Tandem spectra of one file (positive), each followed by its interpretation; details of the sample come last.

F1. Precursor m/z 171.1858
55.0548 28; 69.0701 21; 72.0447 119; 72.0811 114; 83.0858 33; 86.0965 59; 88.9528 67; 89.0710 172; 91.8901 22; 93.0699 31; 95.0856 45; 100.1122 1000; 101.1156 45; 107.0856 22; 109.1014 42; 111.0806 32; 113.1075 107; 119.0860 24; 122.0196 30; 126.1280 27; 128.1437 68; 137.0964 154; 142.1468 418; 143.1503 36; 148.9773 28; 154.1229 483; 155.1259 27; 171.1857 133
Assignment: Ion C10H23N2+, likely [M+H]+ of C10H22N2; structure open. Elutes at 5.3 min.
Assigned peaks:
  m/z 171.1857 C10H23N2+ precursor
  m/z 128.1437 C8H18N+
  m/z 113.1075 C6H13N2+
  m/z 100.1122 C6H14N+
  m/z 86.0965 C5H12N+
  m/z 72.0811 C4H10N+

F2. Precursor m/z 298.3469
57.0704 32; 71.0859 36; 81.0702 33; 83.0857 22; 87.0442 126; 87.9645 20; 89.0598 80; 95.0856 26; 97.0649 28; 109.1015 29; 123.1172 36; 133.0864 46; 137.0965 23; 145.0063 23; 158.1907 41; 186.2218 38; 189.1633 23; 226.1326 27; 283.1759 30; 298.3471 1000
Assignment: Best ion formula, uncertain: C20H44N+. Elutes at 5.3 min.

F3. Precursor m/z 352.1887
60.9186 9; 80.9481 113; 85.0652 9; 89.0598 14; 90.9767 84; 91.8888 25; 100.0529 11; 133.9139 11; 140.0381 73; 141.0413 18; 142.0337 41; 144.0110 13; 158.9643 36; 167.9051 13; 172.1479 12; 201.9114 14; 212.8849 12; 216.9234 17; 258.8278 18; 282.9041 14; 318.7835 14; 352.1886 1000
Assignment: Composition C20H27NNaO3+; not identified further. Another ion of the same compound would help confirm this. Elutes at 5.3 min.

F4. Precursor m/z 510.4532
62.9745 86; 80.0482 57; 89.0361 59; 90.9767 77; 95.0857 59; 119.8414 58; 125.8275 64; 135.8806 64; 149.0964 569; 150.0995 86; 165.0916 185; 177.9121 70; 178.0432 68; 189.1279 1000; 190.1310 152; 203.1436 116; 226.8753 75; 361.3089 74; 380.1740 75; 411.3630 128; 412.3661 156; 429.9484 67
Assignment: Tentative formulas, best first: C31H60NO4+, score 0.28. Low-mass fragments fit 165.0916 C10H13O2+, 149.0964 C10H13O+, 95.0857 C7H11+. Elutes at 5.3 min.

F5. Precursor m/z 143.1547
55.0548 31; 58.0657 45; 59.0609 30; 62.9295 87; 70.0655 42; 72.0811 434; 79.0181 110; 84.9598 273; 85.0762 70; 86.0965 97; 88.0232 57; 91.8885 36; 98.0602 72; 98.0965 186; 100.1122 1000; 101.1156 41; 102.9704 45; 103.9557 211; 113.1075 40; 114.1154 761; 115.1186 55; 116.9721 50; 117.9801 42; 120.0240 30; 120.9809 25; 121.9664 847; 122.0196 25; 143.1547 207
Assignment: Ion C8H19N2+, likely [M+H]+ of C8H18N2; structure open. Elutes at 5.2 min.
Assigned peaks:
  m/z 143.1547 C8H19N2+ precursor
  m/z 113.1075 C6H13N2+
  m/z 100.1122 C6H14N+
  m/z 98.0965 C6H12N+
  m/z 86.0965 C5H12N+
  m/z 85.0762 C4H9N2+
  m/z 72.0811 C4H10N+
  m/z 70.0655 C4H8N+
  m/z 58.0657 C3H8N+

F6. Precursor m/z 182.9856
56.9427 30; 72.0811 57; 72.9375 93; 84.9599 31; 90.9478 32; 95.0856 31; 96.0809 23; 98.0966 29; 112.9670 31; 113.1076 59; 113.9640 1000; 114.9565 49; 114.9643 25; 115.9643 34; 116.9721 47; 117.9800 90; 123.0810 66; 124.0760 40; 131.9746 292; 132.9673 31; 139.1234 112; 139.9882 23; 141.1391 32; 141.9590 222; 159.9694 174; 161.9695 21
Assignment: Likely inorganic or metal-containing ion. Elutes at 5.3 min.

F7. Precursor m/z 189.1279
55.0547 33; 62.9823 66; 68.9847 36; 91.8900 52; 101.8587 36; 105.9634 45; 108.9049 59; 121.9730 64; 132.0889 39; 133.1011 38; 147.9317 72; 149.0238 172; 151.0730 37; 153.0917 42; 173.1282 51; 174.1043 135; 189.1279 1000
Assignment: Best ion formula, uncertain: C13H17O+. May be an in-source fragment. Elutes at 5.3 min.

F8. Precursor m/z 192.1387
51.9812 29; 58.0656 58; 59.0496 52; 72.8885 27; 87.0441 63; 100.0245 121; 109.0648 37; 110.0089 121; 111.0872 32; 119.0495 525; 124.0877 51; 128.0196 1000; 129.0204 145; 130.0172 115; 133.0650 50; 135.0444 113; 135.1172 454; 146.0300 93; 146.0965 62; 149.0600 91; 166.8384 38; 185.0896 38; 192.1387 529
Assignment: Best ion formula, uncertain: C12H18NO+. Some main peaks are unassigned, so the spectrum may be mixed. Elutes at 5.2 min.

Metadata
Organism: Homo sapiens
MS platform: Q Exactive
Preparation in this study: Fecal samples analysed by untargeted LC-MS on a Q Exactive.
Clinical group: inflammatory bowel disease
Material: feces
Dataset: IBD Stool Samples Metabolomics
